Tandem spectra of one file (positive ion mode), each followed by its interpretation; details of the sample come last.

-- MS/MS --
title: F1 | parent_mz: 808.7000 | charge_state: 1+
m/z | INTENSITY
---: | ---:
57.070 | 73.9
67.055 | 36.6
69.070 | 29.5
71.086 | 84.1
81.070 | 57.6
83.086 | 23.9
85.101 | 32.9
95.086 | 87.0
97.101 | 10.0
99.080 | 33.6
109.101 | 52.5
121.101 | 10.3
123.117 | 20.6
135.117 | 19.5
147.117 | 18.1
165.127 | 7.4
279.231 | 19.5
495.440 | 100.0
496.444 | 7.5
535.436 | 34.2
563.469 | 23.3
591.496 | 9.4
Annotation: Tentative composition C49H94NO7+. Elutes at 335 s.
Fragment ions: 591.496 C37H67O5+; 563.469 C35H63O5+; 535.436 C33H59O5+; 495.440 C31H59O4+; 279.231 C18H31O2+; 165.127 C11H17O+; 147.117 C11H15+; 135.117 C10H15+; 123.117 C9H15+; 121.101 C9H13+; 109.101 C8H13+; 99.080 C6H11O+; 97.101 C7H13+; 95.086 C7H11+; 85.101 C6H13+; 83.086 C6H11+; 81.070 C6H9+; 71.086 C5H11+; 69.070 C5H9+; 67.055 C5H7+; 57.070 C4H9+

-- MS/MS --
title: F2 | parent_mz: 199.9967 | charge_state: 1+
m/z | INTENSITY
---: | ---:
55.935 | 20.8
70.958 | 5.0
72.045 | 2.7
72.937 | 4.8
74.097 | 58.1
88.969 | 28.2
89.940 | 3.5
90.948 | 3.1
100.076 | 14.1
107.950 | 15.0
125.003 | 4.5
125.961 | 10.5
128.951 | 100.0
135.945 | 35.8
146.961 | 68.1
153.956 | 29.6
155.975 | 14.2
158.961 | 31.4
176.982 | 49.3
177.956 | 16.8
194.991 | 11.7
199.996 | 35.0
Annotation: Likely inorganic or metal-containing ion. Elutes at 422 s.

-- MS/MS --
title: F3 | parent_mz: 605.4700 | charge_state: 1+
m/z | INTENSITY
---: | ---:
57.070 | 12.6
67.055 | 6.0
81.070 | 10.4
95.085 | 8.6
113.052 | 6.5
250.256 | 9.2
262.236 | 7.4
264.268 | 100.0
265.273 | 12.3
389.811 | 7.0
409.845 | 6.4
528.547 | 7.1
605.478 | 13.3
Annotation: By mass alone: 95.085 C7H11+, 81.070 C6H9+, 67.055 C5H7+, 57.070 C4H9+. Elutes at 299 s.

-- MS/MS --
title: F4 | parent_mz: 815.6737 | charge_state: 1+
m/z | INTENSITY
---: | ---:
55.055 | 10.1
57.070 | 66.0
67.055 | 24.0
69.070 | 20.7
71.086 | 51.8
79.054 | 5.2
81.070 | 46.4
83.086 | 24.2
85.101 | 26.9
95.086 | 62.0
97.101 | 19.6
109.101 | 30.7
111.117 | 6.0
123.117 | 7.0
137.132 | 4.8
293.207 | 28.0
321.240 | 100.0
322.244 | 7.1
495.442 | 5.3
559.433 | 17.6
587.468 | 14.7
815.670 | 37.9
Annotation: Tentative composition C49H92NaO7+. Elutes at 286 s.
Fragment ions: 815.670 C49H92NaO7+ precursor; 559.433 C33H60NaO5+; 495.442 C31H59O4+; 321.240 C18H34NaO3+; 293.207 C16H30NaO3+; 137.132 C10H17+; 123.117 C9H15+; 111.117 C8H15+; 109.101 C8H13+; 97.101 C7H13+; 95.086 C7H11+; 85.101 C6H13+; 83.086 C6H11+; 81.070 C6H9+; 79.054 C6H7+; 71.086 C5H11+; 69.070 C5H9+; 67.055 C5H7+; 57.070 C4H9+; 55.055 C4H7+

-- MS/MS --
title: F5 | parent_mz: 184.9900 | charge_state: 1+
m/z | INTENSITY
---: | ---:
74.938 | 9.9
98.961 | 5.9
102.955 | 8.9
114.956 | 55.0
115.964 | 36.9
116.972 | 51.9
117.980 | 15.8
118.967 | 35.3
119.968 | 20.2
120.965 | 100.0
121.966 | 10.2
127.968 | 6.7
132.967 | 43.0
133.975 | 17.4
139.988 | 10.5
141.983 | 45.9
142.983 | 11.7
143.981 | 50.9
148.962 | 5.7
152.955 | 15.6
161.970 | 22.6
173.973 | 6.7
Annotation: Likely inorganic or metal-containing ion. Elutes at 318 s.

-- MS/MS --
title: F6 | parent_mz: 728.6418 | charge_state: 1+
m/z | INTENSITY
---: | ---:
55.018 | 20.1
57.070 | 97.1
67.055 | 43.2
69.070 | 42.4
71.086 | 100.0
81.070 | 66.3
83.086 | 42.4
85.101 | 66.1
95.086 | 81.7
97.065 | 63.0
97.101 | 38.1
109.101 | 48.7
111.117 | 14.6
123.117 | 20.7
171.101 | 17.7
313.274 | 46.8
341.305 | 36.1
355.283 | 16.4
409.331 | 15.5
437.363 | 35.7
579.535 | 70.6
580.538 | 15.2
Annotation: Tentative composition C43H86NO7+. Elutes at 287 s.
Fragment ions: 579.535 C37H71O4+; 355.283 C21H39O4+; 341.305 C21H41O3+; 313.274 C19H37O3+; 171.101 C9H15O3+; 123.117 C9H15+; 111.117 C8H15+; 109.101 C8H13+; 97.101 C7H13+; 97.065 C6H9O+; 95.086 C7H11+; 85.101 C6H13+; 83.086 C6H11+; 81.070 C6H9+; 71.086 C5H11+; 69.070 C5H9+; 67.055 C5H7+; 57.070 C4H9+; 55.018 C3H3O+

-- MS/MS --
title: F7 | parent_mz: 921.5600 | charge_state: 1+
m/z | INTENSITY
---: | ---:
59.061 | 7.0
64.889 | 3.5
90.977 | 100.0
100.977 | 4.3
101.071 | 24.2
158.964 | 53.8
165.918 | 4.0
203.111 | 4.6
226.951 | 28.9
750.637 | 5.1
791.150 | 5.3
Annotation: By mass alone: 101.071 C4H9N2O+, 59.061 C2H7N2+. Elutes at 324 s.

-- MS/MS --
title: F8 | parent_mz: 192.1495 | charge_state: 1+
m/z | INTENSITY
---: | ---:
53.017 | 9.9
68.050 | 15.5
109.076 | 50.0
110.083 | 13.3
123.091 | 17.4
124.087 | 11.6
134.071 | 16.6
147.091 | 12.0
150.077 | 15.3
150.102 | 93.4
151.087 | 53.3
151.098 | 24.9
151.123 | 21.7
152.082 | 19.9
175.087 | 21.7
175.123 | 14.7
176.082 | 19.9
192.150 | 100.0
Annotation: Tentative composition C11H18N3+. Elutes at 294 s.
Fragment ions: 192.150 C11H18N3+ precursor; 175.123 C11H15N2+ loss of NH3; 151.123 C9H15N2+ loss of C2H3N; 150.102 C8H12N3+ loss of C3H6; 147.091 C9H11N2+ loss of C2H7N; 134.071 C7H8N3+ loss of C4H10; 124.087 C6H10N3+ loss of C5H8; 123.091 C7H11N2+ loss of C4H7N; 109.076 C6H9N2+ loss of C5H9N; 68.050 C4H6N+

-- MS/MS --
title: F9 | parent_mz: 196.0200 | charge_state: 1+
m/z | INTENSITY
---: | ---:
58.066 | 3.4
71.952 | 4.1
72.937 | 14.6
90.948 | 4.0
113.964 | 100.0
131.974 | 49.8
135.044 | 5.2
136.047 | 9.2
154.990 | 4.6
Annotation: Likely inorganic or metal-containing ion. Elutes at 444 s.

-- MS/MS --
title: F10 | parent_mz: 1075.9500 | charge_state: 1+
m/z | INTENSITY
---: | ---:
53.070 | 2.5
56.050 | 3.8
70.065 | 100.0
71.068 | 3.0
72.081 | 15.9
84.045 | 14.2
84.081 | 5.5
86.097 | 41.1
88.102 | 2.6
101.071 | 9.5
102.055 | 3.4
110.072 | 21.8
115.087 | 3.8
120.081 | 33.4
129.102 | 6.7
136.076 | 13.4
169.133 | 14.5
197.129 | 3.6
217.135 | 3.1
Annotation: By mass alone: 136.076 C8H10NO+, 120.081 C8H10N+, 101.071 C4H9N2O+, 86.097 C5H12N+, 84.081 C5H10N+, 84.045 C4H6NO+, 72.081 C4H10N+, 70.065 C4H8N+. Commonly read as 120.081 (phenylalanine immonium), 86.097 (leucine or isoleucine immonium), 70.065 (proline immonium), though other structures fit. Elutes at 391 s.

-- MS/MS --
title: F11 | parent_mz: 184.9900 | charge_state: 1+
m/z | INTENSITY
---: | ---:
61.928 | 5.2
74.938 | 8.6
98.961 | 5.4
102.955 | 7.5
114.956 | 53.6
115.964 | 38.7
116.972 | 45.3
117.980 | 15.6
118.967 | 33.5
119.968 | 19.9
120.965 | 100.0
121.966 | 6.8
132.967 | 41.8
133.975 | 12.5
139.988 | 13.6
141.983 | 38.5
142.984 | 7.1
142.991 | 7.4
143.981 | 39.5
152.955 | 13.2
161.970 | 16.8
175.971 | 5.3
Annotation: Likely inorganic or metal-containing ion. Elutes at 287 s.

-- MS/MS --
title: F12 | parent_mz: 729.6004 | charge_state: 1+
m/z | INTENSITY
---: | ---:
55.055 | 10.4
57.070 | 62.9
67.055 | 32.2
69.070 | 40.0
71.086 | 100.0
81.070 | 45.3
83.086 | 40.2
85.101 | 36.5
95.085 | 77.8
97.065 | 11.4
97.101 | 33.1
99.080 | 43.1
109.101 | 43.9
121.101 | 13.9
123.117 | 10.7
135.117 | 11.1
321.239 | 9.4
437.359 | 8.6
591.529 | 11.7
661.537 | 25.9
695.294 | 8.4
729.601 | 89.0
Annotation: Losses from the precursor: C5H8 to 661.537. By mass alone: 135.117 C10H15+, 123.117 C9H15+, 121.101 C9H13+, 109.101 C8H13+, 99.080 C6H11O+, 97.101 C7H13+, 97.065 C6H9O+, 95.085 C7H11+, 85.101 C6H13+, 83.086 C6H11+, 81.070 C6H9+, 71.086 C5H11+, 69.070 C5H9+, 67.055 C5H7+, 57.070 C4H9+, 55.055 C4H7+. Tentative formulas, best first: C46H81O6+ 0.31; C41H81N2O8+ 0.28. Elutes at 279 s.

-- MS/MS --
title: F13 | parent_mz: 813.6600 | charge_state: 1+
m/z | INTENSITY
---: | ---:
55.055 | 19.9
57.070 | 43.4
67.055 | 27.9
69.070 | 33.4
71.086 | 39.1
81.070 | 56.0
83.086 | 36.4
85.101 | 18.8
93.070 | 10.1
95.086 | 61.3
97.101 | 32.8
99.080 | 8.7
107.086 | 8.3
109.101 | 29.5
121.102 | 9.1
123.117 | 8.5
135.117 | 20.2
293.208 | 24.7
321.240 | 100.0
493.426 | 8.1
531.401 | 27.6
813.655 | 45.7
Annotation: By mass alone: 135.117 C10H15+, 123.117 C9H15+, 121.102 C9H13+, 109.101 C8H13+, 107.086 C8H11+, 99.080 C6H11O+, 97.101 C7H13+, 95.086 C7H11+, 93.070 C7H9+, 85.101 C6H13+, 83.086 C6H11+, 81.070 C6H9+, 71.086 C5H11+, 69.070 C5H9+, 67.055 C5H7+, 57.070 C4H9+, 55.055 C4H7+. Elutes at 301 s.

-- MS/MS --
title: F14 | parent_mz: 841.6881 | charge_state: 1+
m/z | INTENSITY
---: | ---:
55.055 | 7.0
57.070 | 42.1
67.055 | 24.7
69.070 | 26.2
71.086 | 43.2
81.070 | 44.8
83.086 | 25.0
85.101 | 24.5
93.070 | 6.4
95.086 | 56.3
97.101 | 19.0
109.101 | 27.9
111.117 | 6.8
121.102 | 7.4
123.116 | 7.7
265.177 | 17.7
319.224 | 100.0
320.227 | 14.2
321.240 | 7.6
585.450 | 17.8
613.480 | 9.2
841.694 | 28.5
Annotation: Tentative composition C51H94NaO7+. Elutes at 322 s.
Fragment ions: 841.694 C51H94NaO7+ precursor; 613.480 C37H66NaO5+; 585.450 C35H62NaO5+; 321.240 C18H34NaO3+; 319.224 C18H32NaO3+; 265.177 C14H26NaO3+; 123.116 C9H15+; 121.102 C9H13+; 111.117 C8H15+; 109.101 C8H13+; 97.101 C7H13+; 95.086 C7H11+; 93.070 C7H9+; 85.101 C6H13+; 83.086 C6H11+; 81.070 C6H9+; 71.086 C5H11+; 69.070 C5H9+; 67.055 C5H7+; 57.070 C4H9+; 55.055 C4H7+

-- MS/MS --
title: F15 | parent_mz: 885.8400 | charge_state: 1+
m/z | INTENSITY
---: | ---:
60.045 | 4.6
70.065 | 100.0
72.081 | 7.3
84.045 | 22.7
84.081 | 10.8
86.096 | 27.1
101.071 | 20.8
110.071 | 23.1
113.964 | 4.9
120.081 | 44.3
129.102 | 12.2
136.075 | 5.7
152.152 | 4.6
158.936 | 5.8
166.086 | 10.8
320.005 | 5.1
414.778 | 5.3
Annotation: By mass alone: 129.102 C6H13N2O+, 120.081 C8H10N+, 110.071 C5H8N3+, 101.071 C4H9N2O+, 86.096 C5H12N+, 84.081 C5H10N+, 84.045 C4H6NO+, 72.081 C4H10N+, 70.065 C4H8N+. Commonly read as 120.081 (phenylalanine immonium), 110.071 (histidine immonium), 86.096 (leucine or isoleucine immonium), though other structures fit. Elutes at 378 s.

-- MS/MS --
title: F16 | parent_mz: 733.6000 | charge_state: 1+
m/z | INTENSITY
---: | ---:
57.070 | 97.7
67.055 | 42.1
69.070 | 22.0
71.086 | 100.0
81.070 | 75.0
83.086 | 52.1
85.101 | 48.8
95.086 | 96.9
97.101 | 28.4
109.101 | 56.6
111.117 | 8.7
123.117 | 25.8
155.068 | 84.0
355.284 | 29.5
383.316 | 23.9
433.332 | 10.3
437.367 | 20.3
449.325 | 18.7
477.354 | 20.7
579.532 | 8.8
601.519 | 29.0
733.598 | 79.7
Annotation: By mass alone: 123.117 C9H15+, 111.117 C8H15+, 109.101 C8H13+, 97.101 C7H13+, 95.086 C7H11+, 85.101 C6H13+, 83.086 C6H11+, 81.070 C6H9+, 71.086 C5H11+, 69.070 C5H9+, 67.055 C5H7+, 57.070 C4H9+. Elutes at 284 s.

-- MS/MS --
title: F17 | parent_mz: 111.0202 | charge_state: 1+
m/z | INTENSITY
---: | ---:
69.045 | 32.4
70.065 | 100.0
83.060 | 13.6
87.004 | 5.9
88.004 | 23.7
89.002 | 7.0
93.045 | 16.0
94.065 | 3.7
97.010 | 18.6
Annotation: Unassigned. Elutes at 296 s.

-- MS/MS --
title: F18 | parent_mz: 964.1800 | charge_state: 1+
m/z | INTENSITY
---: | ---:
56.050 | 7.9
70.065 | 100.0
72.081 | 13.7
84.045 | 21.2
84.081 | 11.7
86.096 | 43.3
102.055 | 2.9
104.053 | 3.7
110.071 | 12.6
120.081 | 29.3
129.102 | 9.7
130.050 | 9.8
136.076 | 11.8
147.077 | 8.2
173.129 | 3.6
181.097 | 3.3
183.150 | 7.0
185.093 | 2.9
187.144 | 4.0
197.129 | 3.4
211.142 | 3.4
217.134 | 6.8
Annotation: By mass alone: 147.077 C5H11N2O3+, 136.076 C8H10NO+, 130.050 C5H8NO3+, 129.102 C6H13N2O+, 120.081 C8H10N+, 86.096 C5H12N+, 84.081 C5H10N+, 84.045 C4H6NO+, 72.081 C4H10N+, 70.065 C4H8N+, 56.050 C3H6N+. Commonly read as 120.081 (phenylalanine immonium), 86.096 (leucine or isoleucine immonium), 84.045 (glutamate or glutamine fragment), though other structures fit. Elutes at 376 s.

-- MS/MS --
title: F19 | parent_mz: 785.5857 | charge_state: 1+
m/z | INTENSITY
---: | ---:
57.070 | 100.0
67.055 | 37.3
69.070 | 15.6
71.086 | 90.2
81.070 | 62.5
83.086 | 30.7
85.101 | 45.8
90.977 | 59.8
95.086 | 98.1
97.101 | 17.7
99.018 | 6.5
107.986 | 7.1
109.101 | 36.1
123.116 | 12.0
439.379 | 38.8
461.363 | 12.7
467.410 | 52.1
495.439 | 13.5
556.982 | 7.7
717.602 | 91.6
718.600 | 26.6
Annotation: By mass alone: 123.116 C9H15+, 109.101 C8H13+, 99.018 C3H3N2O2+, 97.101 C7H13+, 95.086 C7H11+, 85.101 C6H13+, 83.086 C6H11+, 81.070 C6H9+, 71.086 C5H11+, 69.070 C5H9+, 67.055 C5H7+, 57.070 C4H9+. Elutes at 319 s.

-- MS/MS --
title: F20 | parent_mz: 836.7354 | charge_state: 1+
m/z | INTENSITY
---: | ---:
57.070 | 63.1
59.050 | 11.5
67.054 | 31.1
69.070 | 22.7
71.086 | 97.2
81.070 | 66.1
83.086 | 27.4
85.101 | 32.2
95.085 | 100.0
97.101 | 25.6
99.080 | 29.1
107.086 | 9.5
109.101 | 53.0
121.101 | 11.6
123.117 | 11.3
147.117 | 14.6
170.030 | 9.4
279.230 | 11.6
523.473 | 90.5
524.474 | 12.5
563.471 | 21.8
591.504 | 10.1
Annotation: Tentative composition C51H98NO7+. Elutes at 340 s.
Fragment ions: 523.473 C33H63O4+; 170.030 C3H8NO7+; 147.117 C11H15+; 123.117 C9H15+; 121.101 C9H13+; 109.101 C8H13+; 107.086 C8H11+; 99.080 C6H11O+; 97.101 C7H13+; 95.085 C7H11+; 85.101 C6H13+; 83.086 C6H11+; 81.070 C6H9+; 71.086 C5H11+; 69.070 C5H9+; 67.054 C5H7+; 59.050 C3H7O+; 57.070 C4H9+

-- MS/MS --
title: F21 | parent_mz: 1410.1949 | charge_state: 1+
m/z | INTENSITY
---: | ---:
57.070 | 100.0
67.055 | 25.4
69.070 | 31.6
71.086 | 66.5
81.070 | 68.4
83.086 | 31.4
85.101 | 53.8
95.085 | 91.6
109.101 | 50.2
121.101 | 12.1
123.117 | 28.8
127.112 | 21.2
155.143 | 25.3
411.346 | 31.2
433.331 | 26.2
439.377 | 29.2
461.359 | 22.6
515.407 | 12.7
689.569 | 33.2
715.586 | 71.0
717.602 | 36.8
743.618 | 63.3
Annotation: By mass alone: 155.143 C10H19O+, 127.112 C8H15O+, 123.117 C9H15+, 121.101 C9H13+, 109.101 C8H13+, 95.085 C7H11+, 85.101 C6H13+, 83.086 C6H11+, 81.070 C6H9+, 71.086 C5H11+, 69.070 C5H9+, 67.055 C5H7+, 57.070 C4H9+. Elutes at 328 s.

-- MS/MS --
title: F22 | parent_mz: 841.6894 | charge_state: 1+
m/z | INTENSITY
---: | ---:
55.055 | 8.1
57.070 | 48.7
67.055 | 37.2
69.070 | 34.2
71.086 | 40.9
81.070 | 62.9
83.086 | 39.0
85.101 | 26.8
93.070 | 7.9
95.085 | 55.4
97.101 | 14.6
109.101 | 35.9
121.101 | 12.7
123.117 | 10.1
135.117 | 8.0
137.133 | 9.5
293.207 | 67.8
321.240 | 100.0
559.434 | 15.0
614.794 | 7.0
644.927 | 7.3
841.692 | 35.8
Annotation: Tentative composition C51H94NaO7+. Elutes at 291 s.
Fragment ions: 841.692 C51H94NaO7+ precursor; 321.240 C18H34NaO3+; 293.207 C16H30NaO3+; 137.133 C10H17+; 135.117 C10H15+; 123.117 C9H15+; 121.101 C9H13+; 109.101 C8H13+; 97.101 C7H13+; 95.085 C7H11+; 93.070 C7H9+; 85.101 C6H13+; 83.086 C6H11+; 81.070 C6H9+; 71.086 C5H11+; 69.070 C5H9+; 67.055 C5H7+; 57.070 C4H9+; 55.055 C4H7+

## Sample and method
Mass spectrometer: Q Exactive
Study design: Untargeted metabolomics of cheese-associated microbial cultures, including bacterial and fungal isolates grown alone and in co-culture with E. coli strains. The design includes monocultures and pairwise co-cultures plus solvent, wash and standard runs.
Run type: blank
Method: C18 RP-UHPLC positive, Q Exactive
Title: cheese cultures - Jan 2018
MassIVE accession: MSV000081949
